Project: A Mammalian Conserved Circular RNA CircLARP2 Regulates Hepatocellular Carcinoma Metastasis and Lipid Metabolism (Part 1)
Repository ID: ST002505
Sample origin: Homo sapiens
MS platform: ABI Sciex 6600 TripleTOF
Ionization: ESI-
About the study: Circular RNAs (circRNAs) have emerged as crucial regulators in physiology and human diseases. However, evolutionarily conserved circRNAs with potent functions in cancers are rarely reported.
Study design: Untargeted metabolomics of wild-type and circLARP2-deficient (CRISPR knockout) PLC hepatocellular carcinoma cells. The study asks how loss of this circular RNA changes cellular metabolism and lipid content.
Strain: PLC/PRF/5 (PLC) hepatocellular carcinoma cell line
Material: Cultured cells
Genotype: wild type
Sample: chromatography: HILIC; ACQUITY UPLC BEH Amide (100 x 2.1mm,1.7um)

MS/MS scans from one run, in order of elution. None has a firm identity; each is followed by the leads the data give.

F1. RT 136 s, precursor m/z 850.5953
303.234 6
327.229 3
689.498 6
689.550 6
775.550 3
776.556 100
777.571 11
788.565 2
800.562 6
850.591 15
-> Best ion formula, uncertain: C48H85NO9P-. (p = 0.83).
Peak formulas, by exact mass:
  303.234: C20H31O2-
  776.556: C45H79NO7P-
  850.591: C48H85NO9P- precursor

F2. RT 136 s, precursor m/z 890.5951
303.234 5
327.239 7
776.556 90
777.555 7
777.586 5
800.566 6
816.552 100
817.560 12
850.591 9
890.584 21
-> A weak lead: PC 40:7, C48H82NO8P, [M+CH3COO]-. A better scan would help confirm this. (p = 0.69).
Peak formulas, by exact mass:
  303.234: C20H31O2-
  776.556: C45H79NO7P-
  816.552: C47H79NO8P-
  890.584: C50H85NO10P- precursor

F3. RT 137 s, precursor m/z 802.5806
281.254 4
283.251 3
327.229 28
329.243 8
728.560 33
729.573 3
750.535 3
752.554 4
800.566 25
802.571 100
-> Best ion formula, uncertain: C47H81NO7P-. A better scan would help confirm this.

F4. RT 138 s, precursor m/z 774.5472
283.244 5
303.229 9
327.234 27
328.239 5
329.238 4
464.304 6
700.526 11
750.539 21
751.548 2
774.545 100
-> Likely formula C45H78NO7P ([M-H]-, ion C45H77NO7P-).

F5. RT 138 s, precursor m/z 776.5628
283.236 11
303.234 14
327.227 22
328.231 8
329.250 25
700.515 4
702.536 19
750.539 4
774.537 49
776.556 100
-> Best ion formula, uncertain: C45H79NO7P-. A better scan would help confirm this. (p = 0.77).
Peak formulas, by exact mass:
  303.234: C20H31O2-
  329.250: C22H33O2-
  750.539: C43H77NO7P-
  776.556: C45H79NO7P- precursor

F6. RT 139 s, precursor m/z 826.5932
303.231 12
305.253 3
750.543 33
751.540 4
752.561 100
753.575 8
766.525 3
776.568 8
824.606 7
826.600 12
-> Best ion formula, uncertain: C46H83NO9P-. The selected precursor is its M+2 isotope peak. (p = 0.59)

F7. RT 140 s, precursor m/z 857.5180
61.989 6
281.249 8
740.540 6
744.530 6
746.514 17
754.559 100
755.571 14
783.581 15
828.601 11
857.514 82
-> Best ion formula, uncertain: C45H78O13P-. (p = 0.59).
Peak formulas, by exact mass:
  281.249: C18H33O2-
  857.514: C45H78O13P- precursor

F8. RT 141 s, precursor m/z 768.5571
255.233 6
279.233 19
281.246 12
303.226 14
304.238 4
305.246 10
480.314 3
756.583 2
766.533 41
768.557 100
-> Ion formula C43H79NO8P-; adduct and structure open. Likely class: Glycerophospholipids. (p = 0.96).
Peak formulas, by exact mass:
  255.233: C16H31O2-
  279.233: C18H31O2-
  281.246: C18H33O2-
  305.246: C20H33O2-
  768.557: C43H79NO8P- precursor
